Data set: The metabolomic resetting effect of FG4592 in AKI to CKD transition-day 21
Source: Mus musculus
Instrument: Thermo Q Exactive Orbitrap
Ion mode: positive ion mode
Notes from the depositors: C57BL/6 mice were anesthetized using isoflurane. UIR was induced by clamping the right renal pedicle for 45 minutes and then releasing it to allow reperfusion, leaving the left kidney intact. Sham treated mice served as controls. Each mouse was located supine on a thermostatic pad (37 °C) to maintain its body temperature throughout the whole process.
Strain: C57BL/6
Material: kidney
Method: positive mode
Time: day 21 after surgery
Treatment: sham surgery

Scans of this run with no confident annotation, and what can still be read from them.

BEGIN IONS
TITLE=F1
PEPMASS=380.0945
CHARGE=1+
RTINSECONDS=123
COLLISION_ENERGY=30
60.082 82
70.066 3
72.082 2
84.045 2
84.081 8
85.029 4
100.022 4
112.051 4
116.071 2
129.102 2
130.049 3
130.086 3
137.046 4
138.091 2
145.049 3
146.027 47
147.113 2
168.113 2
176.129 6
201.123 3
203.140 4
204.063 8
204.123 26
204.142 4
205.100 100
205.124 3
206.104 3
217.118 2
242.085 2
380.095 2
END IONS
The ion is C15H19NNaO9+. Another ion of the same compound would help confirm this.

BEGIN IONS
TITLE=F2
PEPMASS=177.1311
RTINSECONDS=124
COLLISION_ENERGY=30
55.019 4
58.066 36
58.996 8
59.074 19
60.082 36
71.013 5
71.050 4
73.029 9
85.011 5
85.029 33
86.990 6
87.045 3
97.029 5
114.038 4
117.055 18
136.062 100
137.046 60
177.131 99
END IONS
The ion is C8H18NO3+. What was isolated is the M+1 isotope of that ion. The spectrum may be mixed.

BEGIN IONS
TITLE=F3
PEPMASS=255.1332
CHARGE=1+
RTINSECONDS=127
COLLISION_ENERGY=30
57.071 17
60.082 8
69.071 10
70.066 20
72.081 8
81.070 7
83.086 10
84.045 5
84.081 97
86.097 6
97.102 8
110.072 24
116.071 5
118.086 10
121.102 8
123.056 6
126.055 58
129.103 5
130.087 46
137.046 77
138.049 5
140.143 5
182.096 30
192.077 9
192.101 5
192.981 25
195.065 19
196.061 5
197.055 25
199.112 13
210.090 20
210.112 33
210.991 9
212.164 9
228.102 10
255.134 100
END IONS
Neutral losses: CH3NO to 210.112. By mass alone: 130.087 C6H12NO2+, 129.103 C6H13N2O+, 126.055 C6H8NO2+, 123.056 C6H7N2O+, 121.102 C9H13+, 118.086 C5H12NO2+, 116.071 C5H10NO2+, 110.072 C5H8N3+, 97.102 C7H13+, 86.097 C5H12N+, 84.081 C5H10N+, 84.045 C4H6NO+, 83.086 C6H11+, 81.070 C6H9+, 72.081 C4H10N+, 70.066 C4H8N+, 69.071 C5H9+. Possible markers: 110.072 (histidine immonium), 84.081 (lysine or pipecolate immonium), 70.066 (proline immonium). Formula: undetermined. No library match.

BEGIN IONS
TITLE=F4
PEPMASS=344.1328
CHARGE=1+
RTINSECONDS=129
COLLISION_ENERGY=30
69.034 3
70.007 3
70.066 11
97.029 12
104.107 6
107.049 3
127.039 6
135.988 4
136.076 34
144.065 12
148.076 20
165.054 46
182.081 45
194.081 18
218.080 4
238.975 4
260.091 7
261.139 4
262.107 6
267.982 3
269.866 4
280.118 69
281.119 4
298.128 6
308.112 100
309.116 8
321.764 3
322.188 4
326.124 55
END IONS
The ion is C15H22NO8+. Likely class: Carboxylic acids and derivatives. (p = 1.00).
Peak formulas, by exact mass: 70.066 C4H8N+; 97.029 C5H5O2+; 104.107 C5H14NO+; 127.039 C6H7O3+; 136.076 C8H10NO+; 144.065 C6H10NO3+; 148.076 C9H10NO+; 165.054 C9H9O3+; 182.081 C9H12NO3+; 194.081 C10H12NO3+; 280.118 C14H18NO5+ (loss of CH2O2 + H2O); 298.128 C14H20NO6+ (loss of CH2O2); 326.124 C15H20NO7+ (loss of H2O)

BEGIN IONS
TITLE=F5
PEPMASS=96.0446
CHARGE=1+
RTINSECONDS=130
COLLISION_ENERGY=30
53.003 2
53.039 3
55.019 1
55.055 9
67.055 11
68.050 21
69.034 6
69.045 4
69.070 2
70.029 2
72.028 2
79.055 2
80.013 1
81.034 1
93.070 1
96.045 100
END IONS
Tentative composition C5H6NO+. Possibly formed in the source. (p = 0.57).
Peak formulas, by exact mass: 53.003 C3HO+ (loss of C2H5N); 53.039 C4H5+ (loss of HNCO); 68.050 C4H6N+ (loss of CO); 69.034 C4H5O+ (loss of HCN); 70.029 C3H4NO+ (loss of C2H2); 96.045 precursor

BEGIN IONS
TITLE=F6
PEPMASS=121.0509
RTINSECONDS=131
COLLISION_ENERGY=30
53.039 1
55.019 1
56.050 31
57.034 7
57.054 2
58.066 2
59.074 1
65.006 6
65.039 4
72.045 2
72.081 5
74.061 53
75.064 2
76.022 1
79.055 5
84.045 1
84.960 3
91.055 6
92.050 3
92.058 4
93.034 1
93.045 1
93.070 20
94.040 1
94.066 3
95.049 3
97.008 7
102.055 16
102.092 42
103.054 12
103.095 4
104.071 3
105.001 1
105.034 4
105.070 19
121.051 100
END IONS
By mass alone: 92.050 C6H6N+, 91.055 C7H7+, 79.055 C6H7+, 65.039 C5H5+. Formula: undetermined. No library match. The spectrum may be mixed.

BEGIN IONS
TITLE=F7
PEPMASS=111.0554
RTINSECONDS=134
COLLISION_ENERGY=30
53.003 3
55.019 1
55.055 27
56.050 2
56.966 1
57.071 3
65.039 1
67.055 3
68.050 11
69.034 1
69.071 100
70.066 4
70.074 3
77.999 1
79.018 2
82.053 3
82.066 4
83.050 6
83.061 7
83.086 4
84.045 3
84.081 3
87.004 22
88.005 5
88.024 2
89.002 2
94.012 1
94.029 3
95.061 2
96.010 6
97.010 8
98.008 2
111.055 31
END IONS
Tentative composition C5H7N2O+. This spectrum alone may not be enough to confirm it. Some main peaks are unassigned, so the spectrum may be mixed. The spectrum may be mixed.

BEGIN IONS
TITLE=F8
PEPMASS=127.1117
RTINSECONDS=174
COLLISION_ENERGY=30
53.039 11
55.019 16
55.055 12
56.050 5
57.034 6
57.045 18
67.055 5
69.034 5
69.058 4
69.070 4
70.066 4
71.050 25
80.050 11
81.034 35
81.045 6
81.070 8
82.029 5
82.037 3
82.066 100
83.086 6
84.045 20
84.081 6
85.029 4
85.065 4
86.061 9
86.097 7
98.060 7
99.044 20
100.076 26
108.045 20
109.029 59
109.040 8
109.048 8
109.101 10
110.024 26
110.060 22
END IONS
C8H15O+; most likely C8H14O as [M+H]+. No structure assigned. The spectrum may be mixed.

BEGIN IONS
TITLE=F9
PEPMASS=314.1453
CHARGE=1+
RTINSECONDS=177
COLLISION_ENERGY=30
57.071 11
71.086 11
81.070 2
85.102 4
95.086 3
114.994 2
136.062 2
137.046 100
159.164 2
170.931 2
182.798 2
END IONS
Tentative formulas, best first: C12H20N5O5+, score 0.89. If right, neutral C12H19N5O5, [M+H]+. If C12H20N5O5+: assigned ions: 137.046 C5H5N4O+, 71.086 C5H11+, 57.071 C4H9+. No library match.

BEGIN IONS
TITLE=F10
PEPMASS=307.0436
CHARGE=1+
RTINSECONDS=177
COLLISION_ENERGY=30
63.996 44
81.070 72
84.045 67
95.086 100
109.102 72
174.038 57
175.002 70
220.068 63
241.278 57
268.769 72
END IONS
Likely Inosine, O=c1nc[nH]c2c1ncn2C1OC(CO)C(O)C1O (C10H12N4O5, [M+K]+). Another ion of the same compound would help confirm this. (p = 0.85).
Peak formulas, by exact mass: 81.070 C6H9+; 84.045 C4H6NO+; 95.086 C7H11+; 174.038 C4H6N4O4+•; 175.002 C5H4KN4O+

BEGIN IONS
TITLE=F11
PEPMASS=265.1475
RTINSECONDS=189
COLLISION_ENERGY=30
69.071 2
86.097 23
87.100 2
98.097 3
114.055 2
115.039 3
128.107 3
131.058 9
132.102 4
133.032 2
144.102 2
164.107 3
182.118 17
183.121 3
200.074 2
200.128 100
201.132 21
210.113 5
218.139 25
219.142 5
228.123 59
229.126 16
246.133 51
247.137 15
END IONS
C11H22NO6+; most likely C11H21NO6 as [M+H]+. No structure assigned. Likely class: Carboxylic acids and derivatives. What was isolated is the M+1 isotope of that ion. (p = 0.86)

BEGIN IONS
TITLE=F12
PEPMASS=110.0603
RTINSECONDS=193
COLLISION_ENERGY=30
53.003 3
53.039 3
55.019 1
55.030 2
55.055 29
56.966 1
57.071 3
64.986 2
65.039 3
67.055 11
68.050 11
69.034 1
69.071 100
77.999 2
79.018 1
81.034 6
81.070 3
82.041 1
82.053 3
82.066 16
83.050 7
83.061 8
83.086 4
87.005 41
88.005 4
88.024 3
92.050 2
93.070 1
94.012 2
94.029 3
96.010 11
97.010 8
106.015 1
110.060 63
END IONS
The ion is C6H8NO+. Possibly formed in the source.

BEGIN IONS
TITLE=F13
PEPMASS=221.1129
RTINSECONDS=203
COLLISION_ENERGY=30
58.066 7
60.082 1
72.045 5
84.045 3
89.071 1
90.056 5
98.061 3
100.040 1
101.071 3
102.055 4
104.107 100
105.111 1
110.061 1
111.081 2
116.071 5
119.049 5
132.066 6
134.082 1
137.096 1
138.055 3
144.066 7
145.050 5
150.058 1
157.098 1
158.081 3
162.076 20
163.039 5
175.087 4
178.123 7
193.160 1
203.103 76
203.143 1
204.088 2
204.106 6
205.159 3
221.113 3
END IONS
C8H17N2O5+; most likely C8H16N2O5 as [M+H]+. No structure assigned. (p = 0.85) The spectrum may be mixed.
Peak formulas, by exact mass: 58.066 C3H8N+; 72.045 C3H6NO+; 90.056 C3H8NO2+; 102.055 C4H8NO2+; 104.107 C5H14NO+; 116.071 C5H10NO2+; 132.066 C5H10NO3+ (loss of C3H7NO2); 144.066 C6H10NO3+ (loss of C2H7NO2); 145.050 C6H9O4+ (loss of C2H8N2O); 162.076 C6H12NO4+ (loss of C2H5NO); 203.103 C8H15N2O4+ (loss of H2O); 221.113 precursor
Candidates for C8H16N2O5 [M+H]+, with the chance of each: 5-amino-2-(2,3-dihydroxypropylamino)-5-oxopentanoic acid, NC(=O)CCC(NCC(O)CO)C(=O)O, p=8%; CC(NC(CCC(N)=O)C(=O)O)C(O)O, p=6%; not listed, p=86%

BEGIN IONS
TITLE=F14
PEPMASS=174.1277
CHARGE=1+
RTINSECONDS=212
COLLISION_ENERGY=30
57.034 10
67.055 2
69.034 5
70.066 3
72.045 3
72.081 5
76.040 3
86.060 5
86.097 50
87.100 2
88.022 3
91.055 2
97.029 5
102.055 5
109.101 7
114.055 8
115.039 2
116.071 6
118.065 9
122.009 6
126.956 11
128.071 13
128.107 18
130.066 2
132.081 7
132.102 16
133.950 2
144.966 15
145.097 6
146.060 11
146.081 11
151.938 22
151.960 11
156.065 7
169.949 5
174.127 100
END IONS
C12H16N+; most likely C12H15N as [M+H]+. No structure assigned. The spectrum may be mixed.

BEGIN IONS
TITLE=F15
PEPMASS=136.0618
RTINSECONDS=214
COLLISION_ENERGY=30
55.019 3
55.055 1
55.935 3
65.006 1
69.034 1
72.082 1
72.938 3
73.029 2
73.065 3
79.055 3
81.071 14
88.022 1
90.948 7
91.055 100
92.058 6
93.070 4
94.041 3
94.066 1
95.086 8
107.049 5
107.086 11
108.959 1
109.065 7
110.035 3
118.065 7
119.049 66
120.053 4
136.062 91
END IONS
The ion is C5H6N5+. The spectrum may be mixed.

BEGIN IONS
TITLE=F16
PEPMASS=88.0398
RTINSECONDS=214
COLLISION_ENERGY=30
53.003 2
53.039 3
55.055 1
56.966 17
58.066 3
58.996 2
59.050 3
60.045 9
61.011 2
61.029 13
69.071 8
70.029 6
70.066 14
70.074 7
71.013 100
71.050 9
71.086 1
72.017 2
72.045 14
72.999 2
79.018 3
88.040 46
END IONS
Neutral losses: NH3 to 71.013, HCN to 61.029. By mass alone: 72.045 C3H6NO+, 71.013 C3H3O2+, 70.029 C3H4NO+. Formula: undetermined. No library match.
